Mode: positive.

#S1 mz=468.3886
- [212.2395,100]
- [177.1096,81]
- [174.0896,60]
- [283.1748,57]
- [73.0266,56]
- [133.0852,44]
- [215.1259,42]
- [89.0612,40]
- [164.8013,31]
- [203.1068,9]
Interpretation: Ion C24H54NO7+, likely [M+NH4]+ of C24H50O7; structure open. Retention 13.8 min.

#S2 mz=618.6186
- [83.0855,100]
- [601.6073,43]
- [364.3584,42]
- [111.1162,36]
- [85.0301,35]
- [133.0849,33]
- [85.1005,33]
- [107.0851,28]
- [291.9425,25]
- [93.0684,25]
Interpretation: Best ion formula, uncertain: C41H80NO2+. Retention 14.8 min.

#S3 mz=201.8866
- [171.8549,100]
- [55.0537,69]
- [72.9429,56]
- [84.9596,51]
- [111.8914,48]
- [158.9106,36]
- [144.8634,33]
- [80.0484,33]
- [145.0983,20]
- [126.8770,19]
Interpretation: Likely inorganic or metal-containing ion. Retention 15.0 min.

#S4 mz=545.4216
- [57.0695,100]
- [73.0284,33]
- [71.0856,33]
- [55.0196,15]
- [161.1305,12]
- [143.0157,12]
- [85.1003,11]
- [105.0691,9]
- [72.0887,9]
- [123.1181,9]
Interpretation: Best ion formula, uncertain: C34H57O5+. Retention 11.8 min.
Fragment ions: m/z 105.0691 C8H9+; m/z 85.1003 C6H13+; m/z 73.0284 C3H5O2+; m/z 71.0856 C5H11+; m/z 57.0695 C4H9+

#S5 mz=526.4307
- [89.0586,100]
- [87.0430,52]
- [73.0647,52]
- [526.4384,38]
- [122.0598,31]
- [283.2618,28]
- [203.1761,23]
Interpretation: Best ion formula, uncertain: C27H60NO8+. This scan alone may not settle the call. Retention 12.2 min.

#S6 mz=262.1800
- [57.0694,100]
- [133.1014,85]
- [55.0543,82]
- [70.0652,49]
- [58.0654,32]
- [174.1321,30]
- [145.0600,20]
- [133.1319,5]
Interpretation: Best ion formula, uncertain: C16H24NO2+. Retention 14.0 min.
Fragment ions: m/z 133.1014 C10H13+; m/z 70.0652 C4H8N+; m/z 58.0654 C3H8N+; m/z 57.0694 C4H9+; m/z 55.0543 C4H7+

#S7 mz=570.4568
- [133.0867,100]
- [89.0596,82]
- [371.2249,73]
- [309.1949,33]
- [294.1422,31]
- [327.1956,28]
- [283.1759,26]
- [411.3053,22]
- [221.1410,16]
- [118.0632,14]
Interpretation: Ion C29H64NO9+, likely [M+NH4]+ of C29H60O9; structure open. Class: Organooxygen compounds. Retention 11.5 min.
Ranked candidates for C29H60O9 [M+NH4]+: CCCCCCCCCCCC(C)OCCOCCOCCOCCOCCOCCOCCOCCO: 26%; CCCCCCCCCCCCCOCCOCCOCCOCCOCCOCCOCCOCCO: 14%; CCCCCCCCCCC(CC)OCCOCCOCCOCCOCCOCCOCCOCCO (in silico): 4%; CCCCCCC(CCCCCC)OCCOCCOCCOCCOCCOCCOCCOCCO (in silico): 3%; other: 53%
Fragment ions: m/z 283.1759 C12H27O7+; m/z 221.1410 C13H19NO2+•; m/z 133.0867 C6H13O3+; m/z 89.0596 C4H9O2+

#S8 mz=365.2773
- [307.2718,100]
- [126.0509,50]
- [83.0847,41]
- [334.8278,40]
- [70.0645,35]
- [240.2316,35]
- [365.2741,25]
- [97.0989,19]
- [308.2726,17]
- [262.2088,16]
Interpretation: Tentatively Lauramidopropyl betaine, CCCCCCCCCCCC(=O)NCCC[N+](C)(C)CC(=O)[O-] or a related isomer (C19H38N2O3, [M+Na]+). Class: Carboxylic acids and derivatives. Retention 14.4 min.
Ranked candidates for C19H38N2O3 [M+Na]+: Lauramidopropyl betaine, CCCCCCCCCCCC(=O)NCCC[N+](C)(C)CC(=O)[O-]: 54%; other: 46%
Fragment ions: m/z 365.2741 C19H38N2NaO3+ precursor; m/z 307.2718 C17H36N2NaO+ loss of C2H2O2; m/z 240.2316 C15H30NO+; m/z 83.0847 C6H11+; m/z 70.0645 C4H8N+

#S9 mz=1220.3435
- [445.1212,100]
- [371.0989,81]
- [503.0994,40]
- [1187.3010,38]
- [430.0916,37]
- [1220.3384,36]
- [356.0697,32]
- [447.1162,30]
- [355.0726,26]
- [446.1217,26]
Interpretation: Likely siloxane background ion. This scan alone may not settle the call. Retention 13.9 min.

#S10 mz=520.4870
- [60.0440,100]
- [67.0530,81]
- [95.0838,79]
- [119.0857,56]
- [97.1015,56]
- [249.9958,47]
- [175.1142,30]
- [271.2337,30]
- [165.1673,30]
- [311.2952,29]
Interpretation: By mass alone: 119.0857 C9H11+, 97.1015 C7H13+, 60.0440 C2H6NO+. Formula: undetermined. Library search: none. Retention 13.3 min.

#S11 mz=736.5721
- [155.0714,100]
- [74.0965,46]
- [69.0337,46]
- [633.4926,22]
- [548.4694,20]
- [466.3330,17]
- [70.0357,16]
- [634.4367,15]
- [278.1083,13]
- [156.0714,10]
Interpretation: By mass alone: 74.0965 C4H12N+, 69.0337 C4H5O+. Formula: undetermined. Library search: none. Retention 12.5 min.

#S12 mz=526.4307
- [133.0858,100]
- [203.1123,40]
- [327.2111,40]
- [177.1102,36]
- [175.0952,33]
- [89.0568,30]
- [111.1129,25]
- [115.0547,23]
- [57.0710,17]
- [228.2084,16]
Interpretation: The ion is C27H60NO8+. This scan alone may not settle the call. Retention 13.8 min.

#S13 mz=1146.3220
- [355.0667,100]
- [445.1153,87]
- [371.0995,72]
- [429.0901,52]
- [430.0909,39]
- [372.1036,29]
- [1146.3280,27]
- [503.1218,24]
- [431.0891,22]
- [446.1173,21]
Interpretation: Likely siloxane background ion. This scan alone may not settle the call. Retention 12.9 min.

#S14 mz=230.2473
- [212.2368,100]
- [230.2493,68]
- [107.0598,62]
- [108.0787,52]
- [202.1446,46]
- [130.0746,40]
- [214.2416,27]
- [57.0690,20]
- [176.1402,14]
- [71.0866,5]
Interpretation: Precursor loses H2O to 212.2368. By mass alone: 57.0690 C4H9+. Formula: undetermined. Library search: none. Retention 14.3 min.

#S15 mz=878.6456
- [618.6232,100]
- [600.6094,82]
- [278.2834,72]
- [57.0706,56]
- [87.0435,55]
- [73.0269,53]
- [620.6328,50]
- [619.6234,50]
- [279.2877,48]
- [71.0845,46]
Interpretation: Probably PI-Cer 41:1;O2, C47H92NO11P, as [M+H]+. This scan alone may not settle the call. Retention 14.7 min.
Fragment ions: m/z 620.6328 C41H82NO2+; m/z 600.6094 C41H78NO+; m/z 278.2834 C19H36N+; m/z 87.0435 C4H7O2+; m/z 71.0845 C5H11+; m/z 57.0706 C4H9+

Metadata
Organism: Tunicata
Mass spectrometer: 6545 Q-TOF LC/MS
Preparation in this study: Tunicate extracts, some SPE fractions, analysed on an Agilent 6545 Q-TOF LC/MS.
Material: tunicate
Method: Agilent 6545 Q-TOF LC/MS
Dataset: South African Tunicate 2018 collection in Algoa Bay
